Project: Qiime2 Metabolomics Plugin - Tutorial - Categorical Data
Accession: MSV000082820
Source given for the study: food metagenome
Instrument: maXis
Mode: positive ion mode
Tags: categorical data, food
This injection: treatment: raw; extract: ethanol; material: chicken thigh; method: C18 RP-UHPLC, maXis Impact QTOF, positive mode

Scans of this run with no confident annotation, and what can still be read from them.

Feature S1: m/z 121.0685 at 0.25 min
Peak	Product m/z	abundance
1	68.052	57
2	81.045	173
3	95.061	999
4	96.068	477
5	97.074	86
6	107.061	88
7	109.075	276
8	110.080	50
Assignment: No formula scored well. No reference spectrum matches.

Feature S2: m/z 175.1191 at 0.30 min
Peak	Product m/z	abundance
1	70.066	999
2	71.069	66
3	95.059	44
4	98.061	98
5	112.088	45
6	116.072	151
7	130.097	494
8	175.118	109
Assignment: Best ion formula, uncertain: C6H15N4O2+. This spectrum alone may not be enough to confirm it.

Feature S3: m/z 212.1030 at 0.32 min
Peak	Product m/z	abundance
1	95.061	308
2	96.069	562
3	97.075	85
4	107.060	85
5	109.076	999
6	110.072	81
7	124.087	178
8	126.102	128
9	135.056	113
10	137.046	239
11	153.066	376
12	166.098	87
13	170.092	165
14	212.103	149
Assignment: [M+H]+ of C9H13N3O3, probably N-Acetyl-3-methylhistidine, CC(=O)NC(Cc1cncn1C)C(=O)O. Likely class: Carboxylic acids and derivatives. Estimated probability 0.79.
Annotated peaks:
- 95.061 C5H7N2+
- 107.060 C6H7N2+
- 109.076 C6H9N2+
- 110.072 C5H8N3+ histidine immonium
- 124.087 C6H10N3+ (loss of C3H4O3)
- 126.102 C6H12N3+ (loss of C3H2O3)
- 135.056 C7H7N2O+ (loss of C2H7NO2)
- 153.066 C7H9N2O2+ (loss of C2H5NO)
- 166.098 C8H12N3O+ (loss of CH2O2)
- 170.092 C7H12N3O2+ (loss of C2H2O)
- 212.103 precursor
Chance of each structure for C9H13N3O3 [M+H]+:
- N-Acetyl-3-methylhistidine, CC(=O)NC(Cc1cncn1C)C(=O)O (0.79)
- not listed (0.21)

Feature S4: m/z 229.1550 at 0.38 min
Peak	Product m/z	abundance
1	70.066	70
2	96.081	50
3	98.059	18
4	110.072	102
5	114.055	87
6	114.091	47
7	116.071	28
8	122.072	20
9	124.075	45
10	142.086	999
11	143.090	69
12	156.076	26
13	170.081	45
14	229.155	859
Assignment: Tentatively Tmap, CC(C(=O)N1CCCC1C(=O)[O-])[N+](C)(C)C (C11H21N2O3, [M]+). Likely class: Carboxylic acids and derivatives. Estimated probability 0.66.
Annotated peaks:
- 96.081 C6H10N+
- 114.055 C5H8NO2+
- 114.091 C6H12NO+
- 124.075 C7H10NO+
- 142.086 C7H12NO2+ (loss of C4H9NO)
- 170.081 C8H12NO3+ (loss of C3H9N)
- 229.155 precursor
Chance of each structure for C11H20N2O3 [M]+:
- Tmap, CC(C(=O)N1CCCC1C(=O)[O-])[N+](C)(C)C (0.66)
- not listed (0.34)

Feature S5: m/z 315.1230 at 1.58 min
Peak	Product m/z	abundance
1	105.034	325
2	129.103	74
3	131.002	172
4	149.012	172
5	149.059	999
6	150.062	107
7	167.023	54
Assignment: [M+H]+ of C18H18O5, probably Diethylene glycol dibenzoate, O=C(OCCOCCOC(=O)c1ccccc1)c1ccccc1. Estimated probability 0.83.
Annotated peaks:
- 105.034 C7H5O+ benzoyl
- 149.059 C9H9O2+
Chance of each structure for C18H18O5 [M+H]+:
- Diethylene glycol dibenzoate, O=C(OCCOCCOC(=O)c1ccccc1)c1ccccc1 (0.83)
- not listed (0.17)

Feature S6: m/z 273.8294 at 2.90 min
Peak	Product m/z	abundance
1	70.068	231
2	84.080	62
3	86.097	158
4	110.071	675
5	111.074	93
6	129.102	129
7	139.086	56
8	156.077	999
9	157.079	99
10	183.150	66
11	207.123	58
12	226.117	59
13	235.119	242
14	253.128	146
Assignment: No formula scored well. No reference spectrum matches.

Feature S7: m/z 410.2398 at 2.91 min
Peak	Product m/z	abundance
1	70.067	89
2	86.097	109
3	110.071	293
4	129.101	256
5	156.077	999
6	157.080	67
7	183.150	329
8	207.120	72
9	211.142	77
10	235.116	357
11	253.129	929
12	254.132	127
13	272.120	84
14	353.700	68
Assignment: Fragments with one fitting formula: 156.077 C6H10N3O2+, 110.071 C5H8N3+, 86.097 C5H12N+. Formula candidates: C19H32N5O5+ (56% of fragment height). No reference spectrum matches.

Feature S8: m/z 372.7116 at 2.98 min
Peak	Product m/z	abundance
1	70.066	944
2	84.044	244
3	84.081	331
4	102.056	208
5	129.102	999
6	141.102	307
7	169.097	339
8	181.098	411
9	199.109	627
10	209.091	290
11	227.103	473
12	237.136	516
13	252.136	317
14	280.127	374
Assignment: Fragments with one fitting formula: 169.097 C8H13N2O2+, 129.102 C6H13N2O+, 84.081 C5H10N+, 84.044 C4H6NO+. No formula scored well. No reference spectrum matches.

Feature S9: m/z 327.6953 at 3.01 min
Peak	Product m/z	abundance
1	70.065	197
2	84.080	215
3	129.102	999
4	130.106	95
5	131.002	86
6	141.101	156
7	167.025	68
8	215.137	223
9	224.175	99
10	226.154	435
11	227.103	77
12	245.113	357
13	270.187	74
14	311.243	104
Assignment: Fragments with one fitting formula: 84.080 C5H10N+, 70.065 C4H8N+. No formula scored well. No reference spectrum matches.

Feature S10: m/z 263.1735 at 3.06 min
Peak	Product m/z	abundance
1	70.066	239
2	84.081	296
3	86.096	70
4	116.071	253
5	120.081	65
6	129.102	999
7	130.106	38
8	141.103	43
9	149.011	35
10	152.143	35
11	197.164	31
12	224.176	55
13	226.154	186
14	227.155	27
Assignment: Fragments with one fitting formula: 129.102 C6H13N2O+, 116.071 C5H10NO2+, 84.081 C5H10N+. No formula scored well. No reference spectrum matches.

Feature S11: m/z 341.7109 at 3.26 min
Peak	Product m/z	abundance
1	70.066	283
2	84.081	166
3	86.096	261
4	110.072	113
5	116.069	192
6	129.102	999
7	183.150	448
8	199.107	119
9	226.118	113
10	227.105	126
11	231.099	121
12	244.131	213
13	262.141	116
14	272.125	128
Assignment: Fragments with one fitting formula: 129.102 C6H13N2O+, 86.096 C5H12N+, 84.081 C5H10N+. No formula scored well. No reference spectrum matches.

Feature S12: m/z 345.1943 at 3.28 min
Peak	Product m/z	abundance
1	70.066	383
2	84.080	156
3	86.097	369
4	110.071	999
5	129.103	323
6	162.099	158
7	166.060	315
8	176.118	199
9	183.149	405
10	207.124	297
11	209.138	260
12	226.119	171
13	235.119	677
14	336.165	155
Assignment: Fragments with one fitting formula: 129.103 C6H13N2O+, 110.071 C5H8N3+, 86.097 C5H12N+. No formula scored well. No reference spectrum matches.

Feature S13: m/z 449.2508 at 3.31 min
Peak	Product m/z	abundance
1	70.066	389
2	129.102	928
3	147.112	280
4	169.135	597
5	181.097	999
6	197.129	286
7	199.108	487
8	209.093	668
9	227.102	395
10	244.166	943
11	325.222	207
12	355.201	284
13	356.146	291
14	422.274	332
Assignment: Fragments with one fitting formula: 147.112 C6H15N2O2+, 129.102 C6H13N2O+. No formula scored well. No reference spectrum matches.

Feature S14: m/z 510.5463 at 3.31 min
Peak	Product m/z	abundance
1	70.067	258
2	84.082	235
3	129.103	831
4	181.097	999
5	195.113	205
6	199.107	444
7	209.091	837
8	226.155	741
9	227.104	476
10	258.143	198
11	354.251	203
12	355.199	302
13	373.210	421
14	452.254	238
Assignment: Fragments with one fitting formula: 129.103 C6H13N2O+. No formula scored well. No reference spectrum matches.

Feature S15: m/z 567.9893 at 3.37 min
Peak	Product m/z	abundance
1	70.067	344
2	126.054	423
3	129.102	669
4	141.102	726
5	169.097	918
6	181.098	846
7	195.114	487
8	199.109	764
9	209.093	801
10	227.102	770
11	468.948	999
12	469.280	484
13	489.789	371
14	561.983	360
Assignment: Fragments with one fitting formula: 169.097 C8H13N2O2+. No formula scored well. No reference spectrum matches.

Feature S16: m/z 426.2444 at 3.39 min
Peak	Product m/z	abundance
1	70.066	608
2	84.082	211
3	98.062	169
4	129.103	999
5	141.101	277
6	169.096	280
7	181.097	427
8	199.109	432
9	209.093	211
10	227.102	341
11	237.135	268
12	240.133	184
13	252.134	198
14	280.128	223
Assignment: Fragments with one fitting formula: 129.103 C6H13N2O+. No formula scored well. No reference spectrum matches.

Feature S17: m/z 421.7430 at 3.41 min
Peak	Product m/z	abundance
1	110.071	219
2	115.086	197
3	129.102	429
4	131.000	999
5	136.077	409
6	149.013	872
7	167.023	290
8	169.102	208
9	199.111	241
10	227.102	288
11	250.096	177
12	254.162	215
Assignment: Fragments with one fitting formula: 115.086 C5H11N2O+, 110.071 C5H8N3+. No formula scored well. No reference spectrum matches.

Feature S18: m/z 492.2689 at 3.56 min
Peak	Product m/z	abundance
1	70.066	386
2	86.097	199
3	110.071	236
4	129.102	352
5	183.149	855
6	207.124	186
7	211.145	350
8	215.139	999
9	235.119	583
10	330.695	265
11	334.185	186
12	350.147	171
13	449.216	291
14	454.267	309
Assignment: Fragments with one fitting formula: 129.102 C6H13N2O+, 86.097 C5H12N+. No formula scored well. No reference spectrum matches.

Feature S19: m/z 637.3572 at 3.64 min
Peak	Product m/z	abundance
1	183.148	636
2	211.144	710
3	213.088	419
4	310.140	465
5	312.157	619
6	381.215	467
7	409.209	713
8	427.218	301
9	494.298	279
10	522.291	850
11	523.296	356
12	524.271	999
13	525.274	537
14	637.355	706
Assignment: No formula scored well. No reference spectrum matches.

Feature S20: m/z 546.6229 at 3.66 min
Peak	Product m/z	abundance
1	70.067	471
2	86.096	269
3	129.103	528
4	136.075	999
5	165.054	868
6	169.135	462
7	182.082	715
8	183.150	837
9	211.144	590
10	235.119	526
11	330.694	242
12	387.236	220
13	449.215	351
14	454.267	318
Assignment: Fragments with one fitting formula: 136.075 C8H10NO+, 129.103 C6H13N2O+, 86.096 C5H12N+. No formula scored well. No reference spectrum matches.

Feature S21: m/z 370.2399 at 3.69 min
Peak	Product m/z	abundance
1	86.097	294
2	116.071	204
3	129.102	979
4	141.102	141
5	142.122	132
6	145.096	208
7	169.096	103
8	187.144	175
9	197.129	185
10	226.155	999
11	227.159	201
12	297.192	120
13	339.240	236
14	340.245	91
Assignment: Fragments with one fitting formula: 142.122 C8H16NO+, 141.102 C7H13N2O+, 116.071 C5H10NO2+. No formula scored well. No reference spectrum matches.

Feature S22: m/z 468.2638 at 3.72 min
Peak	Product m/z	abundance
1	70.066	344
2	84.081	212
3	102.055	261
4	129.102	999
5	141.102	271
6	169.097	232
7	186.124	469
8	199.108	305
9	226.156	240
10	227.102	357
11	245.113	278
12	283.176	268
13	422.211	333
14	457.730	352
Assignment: Fragments with one fitting formula: 169.097 C8H13N2O2+, 141.102 C7H13N2O+, 129.102 C6H13N2O+, 102.055 C4H8NO2+, 84.081 C5H10N+. No formula scored well. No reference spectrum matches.

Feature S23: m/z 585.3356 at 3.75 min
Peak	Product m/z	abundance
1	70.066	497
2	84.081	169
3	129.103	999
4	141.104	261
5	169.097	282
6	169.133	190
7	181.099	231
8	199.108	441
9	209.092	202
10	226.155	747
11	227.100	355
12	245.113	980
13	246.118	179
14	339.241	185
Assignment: Best ion formula, uncertain: C25H45N8O8+. This spectrum alone may not be enough to confirm it. Estimated probability 0.57.
Annotated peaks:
- 70.066 C4H8N+
- 84.081 C5H10N+
- 129.103 C6H13N2O+
- 169.097 C8H13N2O2+
- 169.133 C9H17N2O+
- 199.108 C9H15N2O3+
- 209.092 C10H13N2O3+
- 226.155 C11H20N3O2+
- 245.113 C10H17N2O5+

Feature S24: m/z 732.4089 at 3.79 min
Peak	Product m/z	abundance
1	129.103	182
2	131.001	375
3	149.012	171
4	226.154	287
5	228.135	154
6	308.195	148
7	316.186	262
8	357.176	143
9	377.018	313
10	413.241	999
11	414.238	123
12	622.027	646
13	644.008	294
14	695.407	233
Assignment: Fragments with one fitting formula: 129.103 C6H13N2O+. No formula scored well. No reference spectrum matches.

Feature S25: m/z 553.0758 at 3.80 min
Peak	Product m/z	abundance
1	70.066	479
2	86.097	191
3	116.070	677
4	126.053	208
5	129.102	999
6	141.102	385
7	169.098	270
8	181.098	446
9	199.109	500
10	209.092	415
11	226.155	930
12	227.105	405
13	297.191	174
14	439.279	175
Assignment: Fragments with one fitting formula: 169.098 C8H13N2O2+, 129.102 C6H13N2O+, 116.070 C5H10NO2+, 86.097 C5H12N+. No formula scored well. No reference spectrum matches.

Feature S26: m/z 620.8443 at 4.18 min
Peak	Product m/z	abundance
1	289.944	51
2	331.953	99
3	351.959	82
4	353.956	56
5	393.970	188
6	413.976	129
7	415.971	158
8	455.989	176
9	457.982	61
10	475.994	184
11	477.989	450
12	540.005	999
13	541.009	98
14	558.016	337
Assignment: Reads as inorganic or metal-containing ion. Estimated probability 0.80.

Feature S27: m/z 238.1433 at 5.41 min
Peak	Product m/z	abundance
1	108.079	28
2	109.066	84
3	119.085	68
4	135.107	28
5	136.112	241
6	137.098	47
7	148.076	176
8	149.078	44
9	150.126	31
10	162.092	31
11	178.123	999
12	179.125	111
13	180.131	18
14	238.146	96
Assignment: Precursor loses C2H4O2 to 178.123. Fragments with one fitting formula: 136.112 C9H14N+. Formula candidates: C13H20NO3+ (39% of fragment height). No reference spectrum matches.

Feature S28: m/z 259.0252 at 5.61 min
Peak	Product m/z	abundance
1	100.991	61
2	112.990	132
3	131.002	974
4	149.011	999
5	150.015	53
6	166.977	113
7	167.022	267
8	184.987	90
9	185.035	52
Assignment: Reads as metal adduct ion. Estimated probability 0.82.

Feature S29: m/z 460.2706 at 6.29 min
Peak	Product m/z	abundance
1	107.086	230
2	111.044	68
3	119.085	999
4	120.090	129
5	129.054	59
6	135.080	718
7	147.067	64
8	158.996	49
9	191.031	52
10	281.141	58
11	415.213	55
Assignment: Fragments with one fitting formula: 135.080 C9H11O+, 111.044 C6H7O2+. No formula scored well. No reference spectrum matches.
